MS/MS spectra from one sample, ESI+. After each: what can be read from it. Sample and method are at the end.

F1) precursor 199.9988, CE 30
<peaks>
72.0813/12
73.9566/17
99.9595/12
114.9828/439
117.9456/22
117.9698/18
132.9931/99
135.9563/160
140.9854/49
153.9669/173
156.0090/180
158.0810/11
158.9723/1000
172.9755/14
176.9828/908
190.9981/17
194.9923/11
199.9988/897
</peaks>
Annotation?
Likely inorganic or metal-containing ion. Observed at 0.3 min.

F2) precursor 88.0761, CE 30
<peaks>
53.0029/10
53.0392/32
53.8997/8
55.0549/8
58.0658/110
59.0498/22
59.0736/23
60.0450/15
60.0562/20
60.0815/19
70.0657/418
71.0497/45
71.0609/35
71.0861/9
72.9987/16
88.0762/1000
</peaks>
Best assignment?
C4H10NO+; most likely C4H9NO as [M+H]+. No structure assigned. Observed at 0.4 min.
Assigned peaks: 88.0762 precursor; 71.0497 C4H7O+ loss of NH3; 70.0657 C4H8N+ loss of H2O; 60.0815 C3H10N+ loss of CO; 59.0498 C3H7O+ loss of CH3N; 58.0658 C3H8N+ loss of CH2O; 53.0392 C4H5+ loss of H2O + NH3
Candidates for C4H9NO [M+H]+, with the chance of each: 2-methylazetidin-2-ol, CC1(O)CCN1: 4%; 3-aminobut-3-en-2-ol, C=C(N)C(C)O: 4%; 1-imino-2-methylpropan-2-ol, CC(C)(O)C=N: 3%; none of these: 89%

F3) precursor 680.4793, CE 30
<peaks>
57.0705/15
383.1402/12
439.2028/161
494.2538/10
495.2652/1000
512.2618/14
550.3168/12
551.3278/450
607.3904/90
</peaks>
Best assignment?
[M+NH4]+ of C42H63O4P; a weak lead is Tris(2,4-di-tert-butylphenyl)phosphate, CC(C)(C)c1ccc(OP(=O)(Oc2ccc(C(C)(C)C)cc2C(C)(C)C)Oc2ccc(C(C)(C)C)cc2C(C)(C)C)c(C(C)(C)C)c1 or something close to it. Likely class: Organic phosphoric acids and derivatives. Observed at 0.4 min.
Assigned peaks: 607.3904 C38H56O4P+ loss of C4H11N; 551.3278 C34H48O4P+ loss of C8H19N; 495.2652 C30H40O4P+ loss of C12H27N; 439.2028 C26H32O4P+
Candidates for C42H63O4P [M+NH4]+, with the chance of each: Tris(2,4-di-tert-butylphenyl)phosphate, CC(C)(C)c1ccc(OP(=O)(Oc2ccc(C(C)(C)C)cc2C(C)(C)C)Oc2ccc(C(C)(C)C)cc2C(C)(C)C)c(C(C)(C)C)c1: 32%; none of these: 68%

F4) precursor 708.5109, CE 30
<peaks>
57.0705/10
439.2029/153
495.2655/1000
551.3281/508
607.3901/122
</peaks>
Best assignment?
Formula candidates: C44H71NO4P+, score 0.15. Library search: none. Observed at 0.4 min.

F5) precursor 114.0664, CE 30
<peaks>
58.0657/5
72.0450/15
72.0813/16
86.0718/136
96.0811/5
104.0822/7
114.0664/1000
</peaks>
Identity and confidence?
[M+H]+ of C4H7N3O; a weak lead is Creatinine, CN1CC(=O)NC1=N or something close to it. Likely class: Carboxylic acids and derivatives. Observed at 0.4 min.
Assigned peaks: 114.0664 precursor; 86.0718 C3H8N3+ loss of CO; 72.0450 C3H6NO+ loss of CH2N2
Candidates, with the chance of each: Creatinine, CN1CC(=O)NC1=N as [M+H]+: 27%; Creatine, CN(CC(=O)O)C(=N)N as [M+H-H2O]+: 7%; none of these: 66%

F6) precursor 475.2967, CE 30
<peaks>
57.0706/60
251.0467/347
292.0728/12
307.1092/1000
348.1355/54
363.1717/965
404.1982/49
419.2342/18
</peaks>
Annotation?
Tentatively bis(2,4-ditert-butylphenyl) hydrogen phosphate, CC(C)(C)c1ccc(OP(=O)(O)Oc2ccc(C(C)(C)C)cc2C(C)(C)C)c(C(C)(C)C)c1 (C28H43O4P, [M+H]+). Likely class: Organic phosphoric acids and derivatives. Observed at 0.4 min.
Assigned peaks: 363.1717 C20H28O4P+ loss of C8H16; 307.1092 C16H20O4P+ loss of C12H24; 251.0467 C12H12O4P+; 57.0706 C4H9+
Candidates for C28H43O4P [M+H]+, with the chance of each: bis(2,4-ditert-butylphenyl) hydrogen phosphate, CC(C)(C)c1ccc(OP(=O)(O)Oc2ccc(C(C)(C)C)cc2C(C)(C)C)c(C(C)(C)C)c1: 59%; none of these: 41%

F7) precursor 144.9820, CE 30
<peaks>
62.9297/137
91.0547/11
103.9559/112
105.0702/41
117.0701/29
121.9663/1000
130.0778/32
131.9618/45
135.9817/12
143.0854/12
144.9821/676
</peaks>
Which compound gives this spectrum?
Likely inorganic or metal-containing ion. This scan alone may not settle the call. Observed at 0.4 min.

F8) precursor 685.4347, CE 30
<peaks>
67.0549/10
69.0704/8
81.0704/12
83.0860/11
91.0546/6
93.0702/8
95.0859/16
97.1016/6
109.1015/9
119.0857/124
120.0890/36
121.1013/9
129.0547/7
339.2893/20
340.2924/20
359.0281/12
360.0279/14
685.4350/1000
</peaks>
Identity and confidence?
[M+Na]+ of C42H63O4P, probably Tris(2,4-di-tert-butylphenyl)phosphate, CC(C)(C)c1ccc(OP(=O)(Oc2ccc(C(C)(C)C)cc2C(C)(C)C)Oc2ccc(C(C)(C)C)cc2C(C)(C)C)c(C(C)(C)C)c1. Another ion of the same compound would help confirm this. Observed at 0.4 min.
Assigned peaks: 685.4350 precursor; 121.1013 C9H13+; 119.0857 C9H11+; 109.1015 C8H13+; 97.1016 C7H13+; 95.0859 C7H11+; 93.0702 C7H9+; 91.0546 C7H7+; 83.0860 C6H11+; 81.0704 C6H9+; 69.0704 C5H9+; 67.0549 C5H7+

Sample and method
Species: Mus musculus
Acquired on: Thermo Q Exactive HF-X Orbitrap
Material: Liver
Genotype: wild type
Treatment: fed (control)
Extract: acetonitrile/methanol/water 4/4/2
Method: HILIC positive mode
Sample: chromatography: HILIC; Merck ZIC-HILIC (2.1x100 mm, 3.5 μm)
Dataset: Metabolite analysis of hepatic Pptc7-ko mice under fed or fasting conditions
